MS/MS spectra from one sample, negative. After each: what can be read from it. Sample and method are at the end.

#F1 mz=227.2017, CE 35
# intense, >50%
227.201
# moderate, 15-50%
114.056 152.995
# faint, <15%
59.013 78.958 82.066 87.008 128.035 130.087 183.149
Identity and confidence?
Ion C14H27O2-, likely [M-H]- of C14H28O2; structure open. Observed at 2.8 min.

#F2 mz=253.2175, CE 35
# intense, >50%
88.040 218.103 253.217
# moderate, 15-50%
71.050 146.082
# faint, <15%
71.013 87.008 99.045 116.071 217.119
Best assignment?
Composition C16H29O2-; not identified further. Much of the strong signal is not assigned to this ion. Observed at 2.8 min.

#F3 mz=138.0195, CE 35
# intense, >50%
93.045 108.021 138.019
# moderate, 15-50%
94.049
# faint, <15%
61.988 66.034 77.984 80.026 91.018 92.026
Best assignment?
Ion C6H4NO3-, likely [M-H]- of C6H5NO3; structure open. Observed at 2.8 min.

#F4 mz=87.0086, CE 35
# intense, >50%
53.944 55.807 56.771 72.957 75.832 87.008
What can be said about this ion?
Composition C3H3O3-; not identified further. May be an in-source fragment. Much of the strong signal is not assigned to this ion. Observed at 2.8 min.

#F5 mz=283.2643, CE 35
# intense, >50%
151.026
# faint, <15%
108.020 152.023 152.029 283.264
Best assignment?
Ion formula probably C18H35O2-. Much of the strong signal is not assigned to this ion. The spectrum may be mixed. Observed at 2.8 min.

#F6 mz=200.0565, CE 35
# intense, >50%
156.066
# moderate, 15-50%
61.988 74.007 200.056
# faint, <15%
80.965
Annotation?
Ion formula probably C8H10NO5-. May be an in-source fragment. Observed at 2.8 min.
Peak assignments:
  200.056 = precursor
  156.066 = C7H10NO3- (loss of CO2)

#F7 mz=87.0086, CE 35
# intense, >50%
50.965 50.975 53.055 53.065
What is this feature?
Ion formula probably C3H3O3-. This ion alone may not settle the call. Much of the strong signal is not assigned to this ion. Observed at 2.9 min.

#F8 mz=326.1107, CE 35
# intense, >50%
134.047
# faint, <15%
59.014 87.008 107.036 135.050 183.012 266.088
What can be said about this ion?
[M+CH3COO]- of C10H13N5O4, probably Adenosine, Nc1ncnc2c1ncn2C1OC(CO)C(O)C1O. Class: Purine nucleosides. Observed at 2.9 min.
Chance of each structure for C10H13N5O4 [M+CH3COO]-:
  Adenosine, Nc1ncnc2c1ncn2C1OC(CO)C(O)C1O 72%
  something else 28%
Peak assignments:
  134.047 = C5H4N5- deprotonated adenine
  59.014 = C2H3O2-

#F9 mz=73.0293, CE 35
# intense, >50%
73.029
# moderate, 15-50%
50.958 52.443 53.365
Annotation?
Composition C3H5O2-; not identified further. May be an in-source fragment. Much of the strong signal is not assigned to this ion. Observed at 2.9 min.

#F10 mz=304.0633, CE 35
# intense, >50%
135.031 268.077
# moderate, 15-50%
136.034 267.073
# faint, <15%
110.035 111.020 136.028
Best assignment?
Ion formula probably C10H13ClN5O4-. The selected precursor is its M+2 isotope peak. Observed at 2.9 min.

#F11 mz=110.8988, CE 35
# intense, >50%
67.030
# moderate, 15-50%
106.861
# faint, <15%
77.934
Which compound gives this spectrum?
Reads as inorganic or metal-containing ion. A better scan would help confirm this. The spectrum may be mixed. Observed at 2.9 min.

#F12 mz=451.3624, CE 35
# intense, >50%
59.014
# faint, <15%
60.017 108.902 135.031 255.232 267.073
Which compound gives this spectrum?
Composition C27H48NO4-; not identified further. The selected precursor is its M+1 isotope peak. Observed at 2.9 min.

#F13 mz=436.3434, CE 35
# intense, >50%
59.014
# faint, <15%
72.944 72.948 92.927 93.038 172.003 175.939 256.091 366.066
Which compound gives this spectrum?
Ion formula probably C26H46NO4-. A better scan would help confirm this. Observed at 2.9 min.
Peak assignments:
  59.014 = C2H3O2-

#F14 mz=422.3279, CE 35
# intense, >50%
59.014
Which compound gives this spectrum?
Ion formula probably C25H44NO4-. A better scan would help confirm this. Observed at 2.9 min.
Peak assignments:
  59.014 = C2H3O2-

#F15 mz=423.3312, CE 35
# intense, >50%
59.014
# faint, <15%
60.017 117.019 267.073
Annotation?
Ion formula probably C25H44NO4-. The selected precursor is its M+1 isotope peak. Observed at 3.0 min.

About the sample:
Sample origin: Vibrio cholerae
MS platform: Thermo Fusion Orbitrap
Sample: method: hilic neg; strain: N16961 background; material: bacterial cells
Project: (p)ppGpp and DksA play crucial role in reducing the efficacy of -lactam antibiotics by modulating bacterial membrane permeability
